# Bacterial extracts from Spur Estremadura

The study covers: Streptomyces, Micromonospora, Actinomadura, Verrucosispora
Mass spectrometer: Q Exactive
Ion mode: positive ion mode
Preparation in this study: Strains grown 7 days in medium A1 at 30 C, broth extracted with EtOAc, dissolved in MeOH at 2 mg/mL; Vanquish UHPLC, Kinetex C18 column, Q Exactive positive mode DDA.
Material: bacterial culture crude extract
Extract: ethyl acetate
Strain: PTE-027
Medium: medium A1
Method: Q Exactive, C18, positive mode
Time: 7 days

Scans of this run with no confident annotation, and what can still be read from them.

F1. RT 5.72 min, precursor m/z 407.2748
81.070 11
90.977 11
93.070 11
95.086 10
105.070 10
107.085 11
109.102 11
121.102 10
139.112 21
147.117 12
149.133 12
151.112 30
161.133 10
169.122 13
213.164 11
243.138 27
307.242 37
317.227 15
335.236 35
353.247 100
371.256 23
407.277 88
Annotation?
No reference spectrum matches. No formula scored well. Fragments with one fitting formula: 161.133 C12H17+, 151.112 C10H15O+, 149.133 C11H17+, 147.117 C11H15+, 139.112 C9H15O+, 121.102 C9H13+, 109.102 C8H13+, 107.085 C8H11+, 105.070 C8H9+, 93.070 C7H9+, 81.070 C6H9+.

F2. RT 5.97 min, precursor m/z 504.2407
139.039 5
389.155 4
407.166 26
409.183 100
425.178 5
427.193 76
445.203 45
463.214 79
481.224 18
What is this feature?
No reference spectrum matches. Formula candidates: C18H38N3O13+ (84% of fragment height).

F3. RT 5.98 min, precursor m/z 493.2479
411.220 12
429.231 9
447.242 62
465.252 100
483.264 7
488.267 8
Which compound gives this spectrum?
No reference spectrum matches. Formula candidates: C32H33N2O3+ (71% of fragment height). Top candidate: [M+H]+ of C32H32N2O3. If C32H33N2O3+: peaks explained: 465.252 C31H33N2O2+, 447.242 C31H31N2O+, 429.231 C31H29N2+. Mass differences fit CO to 465.252, CH2O2 to 447.242.

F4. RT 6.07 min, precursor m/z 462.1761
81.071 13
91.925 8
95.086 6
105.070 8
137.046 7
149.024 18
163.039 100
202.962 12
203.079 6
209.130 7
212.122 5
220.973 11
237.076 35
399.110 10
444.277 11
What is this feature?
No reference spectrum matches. No formula scored well. Fragments with one fitting formula: 105.070 C8H9+, 95.086 C7H11+, 81.071 C6H9+.

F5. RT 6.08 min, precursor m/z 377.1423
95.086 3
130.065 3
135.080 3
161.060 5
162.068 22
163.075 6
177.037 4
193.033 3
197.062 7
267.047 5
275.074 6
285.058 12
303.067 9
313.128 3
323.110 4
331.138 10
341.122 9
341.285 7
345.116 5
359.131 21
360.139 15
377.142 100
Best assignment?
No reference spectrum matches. No formula scored well. Mass differences fit H2O to 359.131, CH4O to 345.116, 2 H2O to 341.122, CH2O2 to 331.138. Fragments with one fitting formula: 130.065 C9H8N+, 95.086 C7H11+.

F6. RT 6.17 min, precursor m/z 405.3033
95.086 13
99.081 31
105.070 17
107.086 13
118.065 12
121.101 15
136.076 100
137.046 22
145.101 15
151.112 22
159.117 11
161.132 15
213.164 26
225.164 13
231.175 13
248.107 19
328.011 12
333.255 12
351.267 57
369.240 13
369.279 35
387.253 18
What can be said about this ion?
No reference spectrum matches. No formula scored well. Fragments with one fitting formula: 161.132 C12H17+, 159.117 C12H15+, 151.112 C10H15O+, 145.101 C11H13+, 137.046 C5H5N4O+, 136.076 C8H10NO+, 121.101 C9H13+, 118.065 C8H8N+, 107.086 C8H11+, 105.070 C8H9+, 99.081 C6H11O+, 95.086 C7H11+. Often a marker: 136.076 (tyrosine immonium); isomers are possible.

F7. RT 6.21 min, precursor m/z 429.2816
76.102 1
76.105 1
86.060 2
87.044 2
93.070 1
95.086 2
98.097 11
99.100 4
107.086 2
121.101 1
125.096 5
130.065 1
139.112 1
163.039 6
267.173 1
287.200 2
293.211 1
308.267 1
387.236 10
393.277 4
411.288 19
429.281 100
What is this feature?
Composition C21H42NaO7+; not identified further. This ion alone may not settle the call.

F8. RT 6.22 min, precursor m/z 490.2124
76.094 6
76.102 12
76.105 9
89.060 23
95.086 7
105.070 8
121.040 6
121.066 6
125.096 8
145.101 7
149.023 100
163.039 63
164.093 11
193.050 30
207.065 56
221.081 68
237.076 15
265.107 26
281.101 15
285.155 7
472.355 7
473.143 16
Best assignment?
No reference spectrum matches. No formula scored well. Fragments with one fitting formula: 145.101 C11H13+, 105.070 C8H9+, 95.086 C7H11+, 89.060 C4H9O2+. Often a marker: 89.060 (polyethylene glycol unit); isomers are possible.
